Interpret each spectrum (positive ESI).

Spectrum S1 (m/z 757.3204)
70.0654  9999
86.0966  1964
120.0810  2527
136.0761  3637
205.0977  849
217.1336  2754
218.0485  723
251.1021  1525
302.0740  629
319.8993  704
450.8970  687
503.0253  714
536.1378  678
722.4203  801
Small ions: 136.0761 C8H10NO+, 120.0810 C8H10N+, 86.0966 C5H12N+, 70.0654 C4H8N+. tR 3.5 min.

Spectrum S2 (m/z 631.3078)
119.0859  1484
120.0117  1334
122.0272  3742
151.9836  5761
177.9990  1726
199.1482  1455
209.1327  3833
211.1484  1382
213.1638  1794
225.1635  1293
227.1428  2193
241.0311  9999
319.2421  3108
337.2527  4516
Ion C30H51N2O8S2+, likely [M+H]+ of C30H50N2O8S2; structure open. Class: Steroids and steroid derivatives. tR 3.6 min.
Candidates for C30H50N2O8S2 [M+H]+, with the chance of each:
CC(CCC(=O)NC(CSSCC(N)C(=O)O)C(=O)O)C1CCC2C3C(O)CC4CC(O)CCC4(C)C3CC(O)C12C (in silico): 0.23
something else: 0.77
Fragment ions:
227.1428 C16H19O+
225.1635 C17H21+
213.1638 C16H21+
211.1484 C16H19+
199.1482 C15H19+
122.0272 C3H8NO2S+
120.0117 C3H6NO2S+
119.0859 C9H11+

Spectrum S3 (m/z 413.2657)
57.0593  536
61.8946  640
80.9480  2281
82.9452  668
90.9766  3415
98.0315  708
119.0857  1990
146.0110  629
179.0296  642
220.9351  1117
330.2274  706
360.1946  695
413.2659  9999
Composition C24H38NaO4+; not identified further. Another ion of the same compound would help confirm this. tR 4.7 min.

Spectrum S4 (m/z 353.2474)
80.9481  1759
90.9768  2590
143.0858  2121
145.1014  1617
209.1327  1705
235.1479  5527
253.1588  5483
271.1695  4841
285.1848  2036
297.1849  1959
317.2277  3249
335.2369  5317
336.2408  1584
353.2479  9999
Composition C24H33O2+; not identified further. This scan alone may not settle the call. tR 4.0 min.
Fragment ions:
353.2479 C24H33O2+ precursor
335.2369 C24H31O+ loss of H2O
317.2277 C24H29+ loss of 2 H2O
297.1849 C20H25O2+ loss of C4H8
285.1848 C19H25O2+ loss of C5H8
271.1695 C18H23O2+ loss of C6H10
253.1588 C18H21O+
235.1479 C18H19+
209.1327 C16H17+
145.1014 C11H13+
143.0858 C11H11+

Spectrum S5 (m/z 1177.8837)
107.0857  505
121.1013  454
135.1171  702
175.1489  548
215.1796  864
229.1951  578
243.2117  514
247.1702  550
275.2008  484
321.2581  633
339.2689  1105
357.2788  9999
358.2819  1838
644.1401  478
Small ions: 135.1171 C10H15+, 107.0857 C8H11+. tR 4.9 min.

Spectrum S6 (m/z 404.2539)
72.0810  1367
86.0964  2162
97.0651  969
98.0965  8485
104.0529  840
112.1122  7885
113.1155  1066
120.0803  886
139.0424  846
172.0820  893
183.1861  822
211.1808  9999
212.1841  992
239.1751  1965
Small ions: 120.0803 C8H10N+, 112.1122 C7H14N+, 98.0965 C6H12N+, 97.0651 C6H9O+, 86.0964 C5H12N+, 72.0810 C4H10N+. Candidate ion formulas, none certain: C22H34N3O4+, score 0.47. tR 3.5 min.

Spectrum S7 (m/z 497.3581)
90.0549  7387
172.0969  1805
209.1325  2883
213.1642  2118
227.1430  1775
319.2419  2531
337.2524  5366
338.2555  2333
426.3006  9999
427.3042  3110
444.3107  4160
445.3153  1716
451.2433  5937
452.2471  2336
[M+NH4]+ of C27H45NO6; probably Ala-CA, CC(NC(=O)CCC(C)C1CCC2C3C(O)CC4CC(O)CCC4(C)C3CC(O)C12C)C(=O)O or a near isomer. tR 4.0 min.
Fragment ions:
444.3107 C27H42NO4+ loss of 2 H2O + NH3
426.3006 C27H40NO3+ loss of H9NO3
337.2524 C24H33O+
319.2419 C24H31+
227.1430 C16H19O+
213.1642 C16H21+
209.1325 C16H17+
172.0969 C8H14NO3+
90.0549 C3H8NO2+

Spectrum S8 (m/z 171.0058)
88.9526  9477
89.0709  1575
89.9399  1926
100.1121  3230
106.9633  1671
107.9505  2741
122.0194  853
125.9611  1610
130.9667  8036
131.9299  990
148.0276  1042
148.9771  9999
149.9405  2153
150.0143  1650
Likely inorganic or metal-containing ion. tR 8.4 min.

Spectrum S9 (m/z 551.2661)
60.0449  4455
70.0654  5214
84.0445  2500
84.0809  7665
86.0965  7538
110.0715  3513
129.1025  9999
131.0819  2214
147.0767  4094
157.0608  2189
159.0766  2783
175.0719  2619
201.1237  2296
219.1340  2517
Small ions: 159.0766 C6H11N2O3+, 157.0608 C6H9N2O3+, 147.0767 C5H11N2O3+, 131.0819 C5H11N2O2+, 129.1025 C6H13N2O+, 110.0715 C5H8N3+, 86.0965 C5H12N+, 84.0809 C5H10N+, 84.0445 C4H6NO+, 70.0654 C4H8N+, 60.0449 C2H6NO+. tR 0.8 min.

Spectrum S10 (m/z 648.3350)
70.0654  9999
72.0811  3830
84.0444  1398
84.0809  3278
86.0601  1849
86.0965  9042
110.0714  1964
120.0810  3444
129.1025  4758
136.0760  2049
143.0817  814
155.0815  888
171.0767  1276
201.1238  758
Ion formula probably C30H46N7O9+. Another ion of the same compound would help confirm this. tR 2.7 min.
Fragment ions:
201.1238 C9H17N2O3+
171.0767 C7H11N2O3+
155.0815 C7H11N2O2+
143.0817 C6H11N2O2+
136.0760 C8H10NO+
129.1025 C6H13N2O+
120.0810 C8H10N+
110.0714 C5H8N3+
86.0965 C5H12N+
86.0601 C4H8NO+
84.0809 C5H10N+
84.0444 C4H6NO+
72.0811 C4H10N+
70.0654 C4H8N+

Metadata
Source: Clostridium scindens
Instrument: Q Exactive
Preparation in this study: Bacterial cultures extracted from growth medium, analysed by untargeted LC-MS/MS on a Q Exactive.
Treatment: bile acids added
Time: 72 h
Material: bacterial culture
Strain: G000154505 | Clostridium scindens ATCC 35704
Data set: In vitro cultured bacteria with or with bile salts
